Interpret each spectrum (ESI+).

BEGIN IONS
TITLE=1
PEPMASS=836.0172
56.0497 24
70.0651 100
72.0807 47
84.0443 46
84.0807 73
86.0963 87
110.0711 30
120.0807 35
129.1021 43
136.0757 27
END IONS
Small ions: 136.0757 C8H10NO+, 129.1021 C6H13N2O+, 120.0807 C8H10N+, 110.0711 C5H8N3+, 86.0963 C5H12N+, 84.0807 C5H10N+, 84.0443 C4H6NO+, 72.0807 C4H10N+, 70.0651 C4H8N+, 56.0497 C3H6N+. Often a marker: 136.0757 (tyrosine immonium), 120.0807 (phenylalanine immonium), 110.0711 (histidine immonium); isomers are possible. It comes off at 310 s.

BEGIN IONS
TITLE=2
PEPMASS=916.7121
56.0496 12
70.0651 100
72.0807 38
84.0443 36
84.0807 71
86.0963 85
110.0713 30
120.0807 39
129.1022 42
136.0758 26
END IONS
Small ions: 136.0758 C8H10NO+, 129.1022 C6H13N2O+, 120.0807 C8H10N+, 110.0713 C5H8N3+, 86.0963 C5H12N+, 84.0807 C5H10N+, 84.0443 C4H6NO+, 72.0807 C4H10N+, 70.0651 C4H8N+, 56.0496 C3H6N+. Often a marker: 136.0758 (tyrosine immonium), 120.0807 (phenylalanine immonium), 110.0713 (histidine immonium); isomers are possible. It comes off at 310 s.

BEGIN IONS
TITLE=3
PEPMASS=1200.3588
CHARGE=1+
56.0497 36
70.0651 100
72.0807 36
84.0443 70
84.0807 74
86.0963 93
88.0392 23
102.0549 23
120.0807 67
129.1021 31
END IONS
Small ions: 129.1021 C6H13N2O+, 120.0807 C8H10N+, 102.0549 C4H8NO2+, 88.0392 C3H6NO2+, 86.0963 C5H12N+, 84.0807 C5H10N+, 84.0443 C4H6NO+, 72.0807 C4H10N+, 70.0651 C4H8N+, 56.0497 C3H6N+. Often a marker: 120.0807 (phenylalanine immonium), 86.0963 (leucine or isoleucine immonium), 84.0807 (lysine or pipecolate immonium); isomers are possible. It comes off at 310 s.

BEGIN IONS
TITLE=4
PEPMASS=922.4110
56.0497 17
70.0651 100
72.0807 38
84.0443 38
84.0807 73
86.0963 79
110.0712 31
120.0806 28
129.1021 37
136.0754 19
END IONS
Small ions: 136.0754 C8H10NO+, 129.1021 C6H13N2O+, 120.0806 C8H10N+, 110.0712 C5H8N3+, 86.0963 C5H12N+, 84.0807 C5H10N+, 84.0443 C4H6NO+, 72.0807 C4H10N+, 70.0651 C4H8N+, 56.0497 C3H6N+. Often a marker: 136.0754 (tyrosine immonium), 120.0806 (phenylalanine immonium), 110.0712 (histidine immonium); isomers are possible. It comes off at 310 s.

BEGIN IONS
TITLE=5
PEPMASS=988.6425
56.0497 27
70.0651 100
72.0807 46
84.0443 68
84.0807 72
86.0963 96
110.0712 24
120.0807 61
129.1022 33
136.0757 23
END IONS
Small ions: 136.0757 C8H10NO+, 129.1022 C6H13N2O+, 120.0807 C8H10N+, 110.0712 C5H8N3+, 86.0963 C5H12N+, 84.0807 C5H10N+, 84.0443 C4H6NO+, 72.0807 C4H10N+, 70.0651 C4H8N+, 56.0497 C3H6N+. Often a marker: 136.0757 (tyrosine immonium), 120.0807 (phenylalanine immonium), 110.0712 (histidine immonium); isomers are possible. It comes off at 310 s.

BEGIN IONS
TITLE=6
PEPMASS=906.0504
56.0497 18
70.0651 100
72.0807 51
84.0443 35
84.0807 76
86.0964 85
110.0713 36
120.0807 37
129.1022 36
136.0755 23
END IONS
Small ions: 136.0755 C8H10NO+, 129.1022 C6H13N2O+, 120.0807 C8H10N+, 110.0713 C5H8N3+, 86.0964 C5H12N+, 84.0807 C5H10N+, 84.0443 C4H6NO+, 72.0807 C4H10N+, 70.0651 C4H8N+, 56.0497 C3H6N+. Often a marker: 136.0755 (tyrosine immonium), 120.0807 (phenylalanine immonium), 110.0713 (histidine immonium); isomers are possible. It comes off at 311 s.

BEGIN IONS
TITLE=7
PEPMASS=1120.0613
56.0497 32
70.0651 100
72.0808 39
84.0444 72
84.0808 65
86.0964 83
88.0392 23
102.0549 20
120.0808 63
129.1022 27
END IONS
Small ions: 129.1022 C6H13N2O+, 120.0808 C8H10N+, 102.0549 C4H8NO2+, 88.0392 C3H6NO2+, 86.0964 C5H12N+, 84.0808 C5H10N+, 84.0444 C4H6NO+, 72.0808 C4H10N+, 70.0651 C4H8N+, 56.0497 C3H6N+. Often a marker: 120.0808 (phenylalanine immonium), 86.0964 (leucine or isoleucine immonium), 84.0808 (lysine or pipecolate immonium); isomers are possible. It comes off at 312 s.

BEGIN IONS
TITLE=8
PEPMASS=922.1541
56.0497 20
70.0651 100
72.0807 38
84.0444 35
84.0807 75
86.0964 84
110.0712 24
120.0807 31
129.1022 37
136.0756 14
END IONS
Small ions: 136.0756 C8H10NO+, 129.1022 C6H13N2O+, 120.0807 C8H10N+, 110.0712 C5H8N3+, 86.0964 C5H12N+, 84.0807 C5H10N+, 84.0444 C4H6NO+, 72.0807 C4H10N+, 70.0651 C4H8N+, 56.0497 C3H6N+. Often a marker: 120.0807 (phenylalanine immonium), 110.0712 (histidine immonium), 86.0964 (leucine or isoleucine immonium); isomers are possible. It comes off at 312 s.

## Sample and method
Source: Mus musculus
Instrument: Q Exactive
Dataset: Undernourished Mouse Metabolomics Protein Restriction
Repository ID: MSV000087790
